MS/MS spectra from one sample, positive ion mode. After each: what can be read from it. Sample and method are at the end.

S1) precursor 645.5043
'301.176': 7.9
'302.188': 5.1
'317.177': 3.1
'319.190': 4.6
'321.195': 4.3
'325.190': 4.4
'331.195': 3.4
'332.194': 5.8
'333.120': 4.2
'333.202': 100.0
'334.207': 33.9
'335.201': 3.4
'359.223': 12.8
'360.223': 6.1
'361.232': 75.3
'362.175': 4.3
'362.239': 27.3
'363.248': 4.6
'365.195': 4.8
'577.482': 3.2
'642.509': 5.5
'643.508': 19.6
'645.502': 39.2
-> Ion formula probably C38H70NaO6+. This ion alone may not settle the call. Confidence 0.56. It comes off at 9.9 min.
Peak formulas, by exact mass: 645.502 precursor; 365.195 C18H30NaO6+; 363.248 C20H36NaO4+; 361.232 C20H34NaO4+; 333.202 C18H30NaO4+; 301.176 C17H26NaO3+

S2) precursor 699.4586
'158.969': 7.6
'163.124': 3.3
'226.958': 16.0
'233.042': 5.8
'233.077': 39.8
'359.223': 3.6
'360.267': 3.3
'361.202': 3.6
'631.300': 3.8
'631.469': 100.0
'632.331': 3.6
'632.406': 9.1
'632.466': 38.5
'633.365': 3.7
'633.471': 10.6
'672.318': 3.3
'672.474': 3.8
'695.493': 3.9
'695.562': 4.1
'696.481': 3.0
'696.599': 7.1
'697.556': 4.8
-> Candidate ion formulas, none certain: C38H68O9P+ (73% of fragment height). It comes off at 10.8 min.

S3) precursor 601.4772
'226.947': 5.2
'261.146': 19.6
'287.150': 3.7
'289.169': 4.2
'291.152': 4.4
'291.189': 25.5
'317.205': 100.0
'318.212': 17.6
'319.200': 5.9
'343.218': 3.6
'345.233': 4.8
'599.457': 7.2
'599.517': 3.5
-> Candidate ion formulas, none certain: C33H65N2O7+ (82% of fragment height). It comes off at 9.7 min.

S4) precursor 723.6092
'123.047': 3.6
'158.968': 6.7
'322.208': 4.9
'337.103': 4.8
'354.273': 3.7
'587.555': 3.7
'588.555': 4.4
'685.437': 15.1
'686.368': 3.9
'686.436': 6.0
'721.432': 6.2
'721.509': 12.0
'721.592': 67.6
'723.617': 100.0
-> Candidate ion formulas, none certain: C42H84NaO7+ (57% of fragment height). It comes off at 11.2 min.

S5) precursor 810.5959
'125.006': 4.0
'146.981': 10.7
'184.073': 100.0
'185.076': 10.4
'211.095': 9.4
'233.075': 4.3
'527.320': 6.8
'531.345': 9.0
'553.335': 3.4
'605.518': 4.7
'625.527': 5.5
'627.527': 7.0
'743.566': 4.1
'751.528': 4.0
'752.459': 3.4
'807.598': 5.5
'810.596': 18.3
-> Probably PC 38:4, C46H84NO8P, as [M+H]+. Confidence 0.76. It comes off at 10.7 min.
Peak formulas, by exact mass: 810.596 precursor; 605.518 C38H69O5+; 531.345 C28H52O7P+; 211.095 C11H15O4+; 184.073 C5H15NO4P+

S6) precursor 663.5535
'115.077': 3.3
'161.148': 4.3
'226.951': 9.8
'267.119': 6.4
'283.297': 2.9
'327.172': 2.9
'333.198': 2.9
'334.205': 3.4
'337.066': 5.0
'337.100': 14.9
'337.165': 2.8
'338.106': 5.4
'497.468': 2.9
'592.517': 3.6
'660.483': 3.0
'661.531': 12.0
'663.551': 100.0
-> Ion formula probably C41H75O6+. This scan alone may not settle the call. It comes off at 10.4 min.

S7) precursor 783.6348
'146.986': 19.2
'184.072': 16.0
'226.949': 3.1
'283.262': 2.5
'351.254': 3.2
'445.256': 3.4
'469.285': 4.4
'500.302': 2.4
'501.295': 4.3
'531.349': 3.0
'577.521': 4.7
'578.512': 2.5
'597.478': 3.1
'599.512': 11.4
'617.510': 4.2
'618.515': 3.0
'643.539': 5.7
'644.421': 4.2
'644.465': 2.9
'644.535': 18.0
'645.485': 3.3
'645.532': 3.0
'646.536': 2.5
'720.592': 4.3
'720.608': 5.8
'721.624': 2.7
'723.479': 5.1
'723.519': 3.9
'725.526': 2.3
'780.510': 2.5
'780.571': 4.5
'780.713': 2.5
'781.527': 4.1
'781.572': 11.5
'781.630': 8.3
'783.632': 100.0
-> Ion formula probably C45H88N2O6P+. Confidence 0.56. It comes off at 10.2 min.
Peak formulas, by exact mass: 783.632 precursor; 645.532 C36H74N2O5P+; 644.535 C37H75NO5P+; 643.539 C38H76O5P+; 618.515 C35H73NO5P+; 599.512 C36H72O4P+; 283.262 C18H35O2+; 184.072 C5H15NO4P+

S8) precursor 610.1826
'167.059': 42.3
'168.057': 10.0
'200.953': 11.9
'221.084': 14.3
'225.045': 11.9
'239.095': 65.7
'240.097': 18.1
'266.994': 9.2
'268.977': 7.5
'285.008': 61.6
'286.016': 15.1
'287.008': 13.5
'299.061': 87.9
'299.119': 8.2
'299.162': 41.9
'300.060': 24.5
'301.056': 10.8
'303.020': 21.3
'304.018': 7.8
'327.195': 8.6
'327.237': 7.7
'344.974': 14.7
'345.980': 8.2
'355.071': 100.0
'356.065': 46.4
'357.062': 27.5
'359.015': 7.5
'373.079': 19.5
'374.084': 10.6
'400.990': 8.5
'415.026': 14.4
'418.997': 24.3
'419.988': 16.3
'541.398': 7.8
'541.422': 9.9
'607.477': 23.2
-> Likely siloxane background ion. This scan alone may not settle the call. Confidence 0.93. It comes off at 9.7 min.

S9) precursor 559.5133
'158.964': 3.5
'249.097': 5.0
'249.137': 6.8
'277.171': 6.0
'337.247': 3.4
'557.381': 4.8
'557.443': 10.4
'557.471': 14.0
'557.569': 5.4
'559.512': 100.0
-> Ion formula C34H68N2NaO2+; adduct and structure open. This ion alone may not settle the call. It comes off at 9.9 min.

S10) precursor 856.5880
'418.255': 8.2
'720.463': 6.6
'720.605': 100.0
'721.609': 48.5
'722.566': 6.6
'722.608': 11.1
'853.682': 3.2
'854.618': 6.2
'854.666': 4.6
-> Tentatively the lipid PC 40:6 (C48H84NO8P, [M+Na]+). This ion alone may not settle the call. Confidence 0.64. It comes off at 10.2 min.

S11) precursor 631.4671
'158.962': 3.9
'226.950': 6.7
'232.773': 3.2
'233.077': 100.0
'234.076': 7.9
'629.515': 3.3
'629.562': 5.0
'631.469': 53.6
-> Ion C40H64NaO4+, likely [M+Na]+ of C40H64O4; structure open. Confidence 0.71. It comes off at 10.8 min.
Peak formulas, by exact mass: 631.469 precursor; 233.077 C11H14NaO4+
Candidates for C40H64O4 [M+Na]+, with the chance of each: CCC(CCC(C)C1CCC2C3CCC4CC(OC(=O)CCc5ccc(OC)c(OC)c5)CCC4(C)C3CCC12C)C(C)C (in silico) (0.14); not listed (0.86)

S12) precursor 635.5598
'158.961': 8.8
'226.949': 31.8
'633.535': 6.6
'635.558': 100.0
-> Likely inorganic or metal-containing ion. Confidence 0.80. It comes off at 11.4 min.

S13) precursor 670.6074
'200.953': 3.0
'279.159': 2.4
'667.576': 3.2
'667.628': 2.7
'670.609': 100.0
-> Ion formula probably C44H80NO3+. This scan alone may not settle the call. It comes off at 11.4 min.

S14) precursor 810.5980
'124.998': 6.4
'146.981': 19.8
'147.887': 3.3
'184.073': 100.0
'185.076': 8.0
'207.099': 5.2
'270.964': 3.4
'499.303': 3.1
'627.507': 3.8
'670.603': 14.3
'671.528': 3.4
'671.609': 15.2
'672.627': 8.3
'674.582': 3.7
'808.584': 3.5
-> Probably PC 38:4, C46H84NO8P, as [M+H]+. Confidence 0.88. It comes off at 11.5 min.
Peak formulas, by exact mass: 672.627 C44H82NO3+; 184.073 C5H15NO4P+

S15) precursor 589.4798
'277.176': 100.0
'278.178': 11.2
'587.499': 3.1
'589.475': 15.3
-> Ion C35H66NaO5+, likely [M+Na]+ of C35H66O5; structure open. This scan alone may not settle the call. Confidence 0.84. It comes off at 10.0 min.
Peak formulas, by exact mass: 589.475 precursor; 277.176 C15H26NaO3+

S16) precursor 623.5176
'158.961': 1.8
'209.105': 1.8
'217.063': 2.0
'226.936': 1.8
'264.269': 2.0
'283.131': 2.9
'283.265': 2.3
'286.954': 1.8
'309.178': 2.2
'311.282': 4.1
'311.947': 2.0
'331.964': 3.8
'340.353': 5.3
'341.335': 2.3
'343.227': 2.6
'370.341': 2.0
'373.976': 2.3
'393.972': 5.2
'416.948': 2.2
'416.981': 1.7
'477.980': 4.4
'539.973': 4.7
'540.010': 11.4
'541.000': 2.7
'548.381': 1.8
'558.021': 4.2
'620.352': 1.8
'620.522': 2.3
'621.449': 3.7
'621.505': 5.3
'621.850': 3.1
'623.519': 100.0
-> Likely inorganic or metal-containing ion. This scan alone may not settle the call. Confidence 0.78. It comes off at 10.0 min.

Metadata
Source given for the study: animalia
MS platform: maXis
Preparation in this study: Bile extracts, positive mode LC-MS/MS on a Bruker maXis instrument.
Method: positive mode LC-MS/MS, maXis
Material: bile
Study: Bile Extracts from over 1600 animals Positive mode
Keywords: Bile Acids, Animals, Bile Salts
